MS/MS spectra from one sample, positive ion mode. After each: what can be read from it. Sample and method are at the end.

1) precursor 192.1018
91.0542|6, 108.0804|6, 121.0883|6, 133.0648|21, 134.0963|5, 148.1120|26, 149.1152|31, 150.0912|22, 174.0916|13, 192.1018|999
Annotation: Composition C11H14NO2+; not identified further. RT = 1.8 min.
Annotated peaks: 192.1018 C11H14NO2+ (precursor); 174.0916 C11H12NO+ loss of H2O; 150.0912 C9H12NO+ loss of C2H2O; 148.1120 C10H14N+ loss of CO2; 134.0963 C9H12N+ loss of C2H2O2; 133.0648 C9H9O+ loss of C2H5NO; 121.0883 C8H11N+•; 108.0804 C7H10N+ loss of C4H4O2; 91.0542 C7H7+ loss of C4H7NO2

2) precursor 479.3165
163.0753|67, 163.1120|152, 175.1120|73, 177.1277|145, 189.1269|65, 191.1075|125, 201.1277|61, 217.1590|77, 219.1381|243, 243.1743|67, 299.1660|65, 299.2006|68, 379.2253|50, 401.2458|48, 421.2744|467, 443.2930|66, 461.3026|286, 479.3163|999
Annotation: Ion formula probably C31H43O4+. This scan alone may not settle the call. RT = 5.7 min.
Annotated peaks: 479.3163 C31H43O4+ (precursor); 443.2930 C31H39O2+ loss of 2 H2O; 421.2744 C28H37O3+ loss of C3H6O; 401.2458 C28H33O2+ loss of C3H10O2; 379.2253 C25H31O3+ loss of C6H12O; 299.2006 C20H27O2+ loss of C11H16O2; 243.1743 C17H23O+; 219.1381 C14H19O2+; 217.1590 C15H21O+; 201.1277 C14H17O+; 191.1075 C12H15O2+; 189.1269 C13H17O+; 177.1277 C12H17O+; 175.1120 C12H15O+; 163.1120 C11H15O+; 163.0753 C10H11O2+

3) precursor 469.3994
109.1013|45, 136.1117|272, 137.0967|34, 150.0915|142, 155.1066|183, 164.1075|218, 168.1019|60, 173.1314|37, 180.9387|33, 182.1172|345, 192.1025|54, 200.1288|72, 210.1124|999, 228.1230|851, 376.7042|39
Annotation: Formula candidates: C27H53N2O4+ (91% of fragment height). If right, neutral C27H52N2O4, [M+H]+. Assuming C27H53N2O4+: peaks explained: 228.1230 C11H18NO4+, 210.1124 C11H16NO3+, 200.1288 C10H18NO3+, 192.1025 C11H14NO2+, 182.1172 C10H16NO2+, 168.1019 C9H14NO2+, 164.1075 C10H14NO+, 155.1066 C9H15O2+, 150.0915 C9H12NO+, 136.1117 C9H14N+, 109.1013 C8H13+. RT = 5.9 min

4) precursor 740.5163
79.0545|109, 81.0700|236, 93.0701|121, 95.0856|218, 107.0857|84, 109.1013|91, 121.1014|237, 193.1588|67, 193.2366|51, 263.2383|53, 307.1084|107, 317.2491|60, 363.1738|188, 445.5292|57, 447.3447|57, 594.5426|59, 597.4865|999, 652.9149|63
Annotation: By mass alone: 121.1014 C9H13+, 109.1013 C8H13+, 107.0857 C8H11+, 95.0856 C7H11+, 93.0701 C7H9+, 81.0700 C6H9+, 79.0545 C6H7+. RT = 6.6 min

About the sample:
Sample origin: Cucumis melo
MS platform: Q Exactive
Study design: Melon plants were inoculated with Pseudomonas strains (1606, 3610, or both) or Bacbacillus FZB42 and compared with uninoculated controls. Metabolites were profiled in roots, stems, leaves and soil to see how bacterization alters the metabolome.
Material: root
Treatment: uninoculated control
Study: bacterized plants
MassIVE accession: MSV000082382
